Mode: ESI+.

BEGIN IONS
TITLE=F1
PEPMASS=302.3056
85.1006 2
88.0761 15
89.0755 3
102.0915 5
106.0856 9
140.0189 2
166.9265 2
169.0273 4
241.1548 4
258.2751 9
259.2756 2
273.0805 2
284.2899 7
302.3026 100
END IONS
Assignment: Fragments with one fitting formula: 106.0856 C4H12NO2+, 102.0915 C5H12NO+, 88.0761 C4H10NO+, 85.1006 C6H13+. No formula scored well. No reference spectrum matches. tR 5.1 min.

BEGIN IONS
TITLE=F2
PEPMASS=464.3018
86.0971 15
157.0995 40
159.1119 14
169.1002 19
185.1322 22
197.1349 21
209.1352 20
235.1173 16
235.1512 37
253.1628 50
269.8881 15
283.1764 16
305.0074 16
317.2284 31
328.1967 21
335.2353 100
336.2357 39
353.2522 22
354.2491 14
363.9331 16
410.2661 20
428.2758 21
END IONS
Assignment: Composition C26H42NO6+; not identified further. tR 3.8 min.

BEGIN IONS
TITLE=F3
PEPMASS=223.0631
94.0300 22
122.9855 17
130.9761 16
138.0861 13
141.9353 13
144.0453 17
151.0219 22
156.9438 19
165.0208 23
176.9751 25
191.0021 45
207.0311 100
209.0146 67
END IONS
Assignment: Likely metal adduct ion. Confidence 0.72. tR 4.5 min.

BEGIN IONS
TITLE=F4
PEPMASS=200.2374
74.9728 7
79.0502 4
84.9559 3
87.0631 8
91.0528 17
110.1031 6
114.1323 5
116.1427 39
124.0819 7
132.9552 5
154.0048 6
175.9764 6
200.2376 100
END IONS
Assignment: Tentative composition C13H30N+. tR 3.8 min.

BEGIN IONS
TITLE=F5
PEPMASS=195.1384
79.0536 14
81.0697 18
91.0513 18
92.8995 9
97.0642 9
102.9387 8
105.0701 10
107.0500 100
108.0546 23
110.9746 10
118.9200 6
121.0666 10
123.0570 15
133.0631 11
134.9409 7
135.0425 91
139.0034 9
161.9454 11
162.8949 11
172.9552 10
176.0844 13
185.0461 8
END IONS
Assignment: Ion C12H19O2+, likely [M+H]+ of C12H18O2; structure open. Some main peaks are unassigned, so the spectrum may be mixed. tR 4.1 min.

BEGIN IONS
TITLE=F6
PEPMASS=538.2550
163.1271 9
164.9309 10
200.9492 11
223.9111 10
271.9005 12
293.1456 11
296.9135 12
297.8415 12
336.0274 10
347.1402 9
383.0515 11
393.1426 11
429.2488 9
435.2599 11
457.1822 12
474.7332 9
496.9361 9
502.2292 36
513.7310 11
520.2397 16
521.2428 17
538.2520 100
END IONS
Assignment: Tentative composition C29H36N3O7+. tR 4.8 min.

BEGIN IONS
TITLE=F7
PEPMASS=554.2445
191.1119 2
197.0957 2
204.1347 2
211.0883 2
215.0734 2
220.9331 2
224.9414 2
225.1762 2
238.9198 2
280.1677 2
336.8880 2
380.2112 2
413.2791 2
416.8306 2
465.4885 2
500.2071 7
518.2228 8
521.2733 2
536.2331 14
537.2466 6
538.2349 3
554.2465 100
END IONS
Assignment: Neutral losses: H2O to 536.2331, 2 H2O to 518.2228. No formula scored well. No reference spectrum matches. tR 4.0 min.

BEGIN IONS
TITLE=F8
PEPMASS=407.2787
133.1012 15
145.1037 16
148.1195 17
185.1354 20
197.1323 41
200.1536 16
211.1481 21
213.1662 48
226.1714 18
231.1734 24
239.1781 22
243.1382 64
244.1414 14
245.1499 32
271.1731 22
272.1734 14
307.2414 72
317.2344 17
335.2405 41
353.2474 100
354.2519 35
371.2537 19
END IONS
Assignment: Composition C24H39O5+; not identified further. This scan alone may not settle the call. tR 4.5 min.

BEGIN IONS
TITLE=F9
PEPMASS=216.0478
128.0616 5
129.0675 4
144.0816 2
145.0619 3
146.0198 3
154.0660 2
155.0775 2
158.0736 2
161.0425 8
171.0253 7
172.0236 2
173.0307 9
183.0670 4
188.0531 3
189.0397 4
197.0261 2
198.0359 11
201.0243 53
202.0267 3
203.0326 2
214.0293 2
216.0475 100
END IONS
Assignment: Ion C12H10NOS+, likely [M+H]+ of C12H9NOS; structure open. This scan alone may not settle the call. Confidence 0.77. tR 4.4 min.
Peak assignments: 144.0816 C10H10N+ loss of C2OS; 161.0425 C10H9S+ loss of C2HNO; 171.0253 C11H7S+ loss of CH3NO; 188.0531 C11H10NS+ loss of CO; 201.0243 C11H7NOS+•; 216.0475 C12H10NOS+ (precursor)

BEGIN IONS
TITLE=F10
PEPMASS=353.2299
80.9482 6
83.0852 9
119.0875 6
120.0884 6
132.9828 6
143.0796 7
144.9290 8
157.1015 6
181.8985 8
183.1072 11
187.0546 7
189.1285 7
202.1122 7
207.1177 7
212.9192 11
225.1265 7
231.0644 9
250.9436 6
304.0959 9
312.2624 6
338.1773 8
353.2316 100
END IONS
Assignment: Tentative composition C20H33O5+. This scan alone may not settle the call. tR 4.1 min.

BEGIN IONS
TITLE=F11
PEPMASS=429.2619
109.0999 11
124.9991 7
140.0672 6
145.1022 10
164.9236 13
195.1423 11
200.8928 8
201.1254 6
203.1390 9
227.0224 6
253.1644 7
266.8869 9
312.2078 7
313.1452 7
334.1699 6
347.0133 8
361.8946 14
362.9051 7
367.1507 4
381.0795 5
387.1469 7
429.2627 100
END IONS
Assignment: Tentative composition C24H38NaO5+. This scan alone may not settle the call. tR 4.4 min.

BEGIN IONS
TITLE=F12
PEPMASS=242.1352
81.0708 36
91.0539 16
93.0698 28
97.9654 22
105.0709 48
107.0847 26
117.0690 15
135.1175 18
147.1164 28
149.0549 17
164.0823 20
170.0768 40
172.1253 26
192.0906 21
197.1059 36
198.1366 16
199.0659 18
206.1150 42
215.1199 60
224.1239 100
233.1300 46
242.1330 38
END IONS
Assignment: Neutral losses: H2O to 224.1239, 2 H2O to 206.1150. No formula scored well. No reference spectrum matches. tR 4.9 min.

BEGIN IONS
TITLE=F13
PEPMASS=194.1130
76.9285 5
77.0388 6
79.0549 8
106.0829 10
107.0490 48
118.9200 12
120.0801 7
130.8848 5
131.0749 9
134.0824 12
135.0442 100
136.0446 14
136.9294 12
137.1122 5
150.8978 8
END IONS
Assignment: No formula scored well. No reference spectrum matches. tR 5.1 min.

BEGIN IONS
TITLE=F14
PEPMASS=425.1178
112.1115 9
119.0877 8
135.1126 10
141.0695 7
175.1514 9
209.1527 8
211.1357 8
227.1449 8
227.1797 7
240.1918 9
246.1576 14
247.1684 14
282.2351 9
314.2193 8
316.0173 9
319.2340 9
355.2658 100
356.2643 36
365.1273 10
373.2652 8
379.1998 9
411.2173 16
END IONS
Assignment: Tentative composition C21H22NaO8+. This scan alone may not settle the call. Some main peaks are unassigned, so the spectrum may be mixed. tR 5.0 min.

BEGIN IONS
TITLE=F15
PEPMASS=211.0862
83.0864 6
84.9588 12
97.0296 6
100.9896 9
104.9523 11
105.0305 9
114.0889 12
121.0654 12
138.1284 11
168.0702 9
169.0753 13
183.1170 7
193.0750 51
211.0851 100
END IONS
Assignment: Composition C13H11N2O+; not identified further. This scan alone may not settle the call. tR 4.4 min.

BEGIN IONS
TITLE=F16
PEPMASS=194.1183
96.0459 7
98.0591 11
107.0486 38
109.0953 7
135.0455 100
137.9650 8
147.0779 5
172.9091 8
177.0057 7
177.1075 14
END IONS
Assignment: Composition C11H16NO2+; not identified further. This scan alone may not settle the call. tR 4.7 min.

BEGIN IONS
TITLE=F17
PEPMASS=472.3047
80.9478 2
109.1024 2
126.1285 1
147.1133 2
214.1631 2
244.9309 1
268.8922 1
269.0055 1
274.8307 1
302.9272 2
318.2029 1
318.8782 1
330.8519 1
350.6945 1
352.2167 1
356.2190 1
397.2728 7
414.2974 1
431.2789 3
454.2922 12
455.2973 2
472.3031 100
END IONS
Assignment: [M+Na]+ of C26H43NO5; a weak lead is glycodeoxycholic acid, CC(CCC(=O)NCC(=O)O)C1CCC2C3CCC4CC(O)CCC4(C)C3CC(O)C12C or something close to it. Likely class: Steroids and steroid derivatives. Confidence 0.59. tR 5.1 min.
Ranked candidates for C26H43NO5 [M+Na]+: glycodeoxycholic acid, CC(CCC(=O)NCC(=O)O)C1CCC2C3CCC4CC(O)CCC4(C)C3CC(O)C12C 0.38; Glycohyodeoxycholic acid, CC(CCC(=O)NCC(=O)O)C1CCC2C3CC(O)C4CC(O)CCC4(C)C3CCC12C 0.06; CC(=O)NC1CCC2(C)C(C1)CC(O)C1C2CC(O)C2(C)C(C(C)CCC(=O)O)CCC12 0.04; something else 0.52
Peak assignments: 126.1285 C8H16N+; 318.2029 C17H29NNaO3+; 356.2190 C20H31NNaO3+; 414.2974 C24H41NNaO3+ loss of C2H2O2; 454.2922 C26H41NNaO4+ loss of H2O; 472.3031 C26H43NNaO5+ (precursor)

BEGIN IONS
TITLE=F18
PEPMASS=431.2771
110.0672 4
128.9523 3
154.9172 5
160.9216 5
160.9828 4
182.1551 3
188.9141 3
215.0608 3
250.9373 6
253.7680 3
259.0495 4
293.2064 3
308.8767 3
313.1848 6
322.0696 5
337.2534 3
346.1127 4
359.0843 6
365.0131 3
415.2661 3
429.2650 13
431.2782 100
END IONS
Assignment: Composition C24H40NaO5+; not identified further. This scan alone may not settle the call. tR 4.8 min.

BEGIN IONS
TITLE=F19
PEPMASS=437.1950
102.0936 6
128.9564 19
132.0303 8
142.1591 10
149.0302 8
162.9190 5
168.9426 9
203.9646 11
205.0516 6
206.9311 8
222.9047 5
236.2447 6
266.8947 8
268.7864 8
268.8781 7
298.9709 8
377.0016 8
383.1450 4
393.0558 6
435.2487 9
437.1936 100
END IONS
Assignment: Tentative composition C24H30NaO6+. This scan alone may not settle the call. tR 5.5 min.

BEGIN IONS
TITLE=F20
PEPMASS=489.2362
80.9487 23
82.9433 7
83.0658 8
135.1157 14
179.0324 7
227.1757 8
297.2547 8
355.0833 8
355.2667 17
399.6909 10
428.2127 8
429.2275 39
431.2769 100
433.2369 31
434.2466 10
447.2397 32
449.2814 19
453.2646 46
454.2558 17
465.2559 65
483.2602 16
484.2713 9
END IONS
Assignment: No formula scored well. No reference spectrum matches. tR 4.9 min.

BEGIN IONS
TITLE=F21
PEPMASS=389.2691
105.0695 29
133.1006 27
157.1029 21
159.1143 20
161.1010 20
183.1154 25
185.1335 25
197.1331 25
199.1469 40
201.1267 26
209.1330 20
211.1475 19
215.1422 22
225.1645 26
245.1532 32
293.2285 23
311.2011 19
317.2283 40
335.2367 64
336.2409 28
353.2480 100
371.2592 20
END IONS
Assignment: [M+H-H2O]+ of C24H38O5, probably 7-Ketodeoxycholic acid, CC(CCC(=O)O)C1CCC2C3C(=O)CC4CC(O)CCC4(C)C3CC(O)C12C. Likely class: Steroids and steroid derivatives. Confidence 0.72. tR 4.4 min.
Ranked candidates: 7-Ketodeoxycholic acid, CC(CCC(=O)O)C1CCC2C3C(=O)CC4CC(O)CCC4(C)C3CC(O)C12C as [M+H-H2O]+ 0.72; 9(11),(5beta)-Cholenic acid-3alpha-ol-12-one, CC(CCC(=O)O)C1CCC2C3CCC4CC(O)CCC4(C)C3=CC(=O)C12C as [M+H]+ 0.04; something else 0.24
Peak assignments: 105.0695 C8H9+; 133.1006 C10H13+; 185.1335 C14H17+; 197.1331 C15H17+; 201.1267 C14H17O+; 209.1330 C16H17+; 211.1475 C16H19+; 215.1422 C15H19O+; 225.1645 C17H21+; 245.1532 C16H21O2+; 311.2011 C21H27O2+ loss of C3H10O2; 335.2367 C24H31O+ loss of 3 H2O; 353.2480 C24H33O2+ loss of 2 H2O; 371.2592 C24H35O3+ loss of H2O

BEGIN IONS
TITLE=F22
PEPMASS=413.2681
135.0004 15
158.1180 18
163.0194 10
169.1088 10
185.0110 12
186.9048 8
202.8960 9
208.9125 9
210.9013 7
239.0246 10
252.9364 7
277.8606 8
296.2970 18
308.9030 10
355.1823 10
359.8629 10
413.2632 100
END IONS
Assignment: Tentative composition C24H38NaO4+. This scan alone may not settle the call. tR 5.5 min.

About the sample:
Organism: Cutibacterium acnes
Acquired on: maXis
Sample metadata: medium: fecal culture medium with bile salts; time: 72 h anaerobic incubation; extract: methanol; strain: Propionibacterium acnes HL036PA1; material: bacterial culture; method: polar C18 reverse phase, positive ESI, maXis Q-ToF
Data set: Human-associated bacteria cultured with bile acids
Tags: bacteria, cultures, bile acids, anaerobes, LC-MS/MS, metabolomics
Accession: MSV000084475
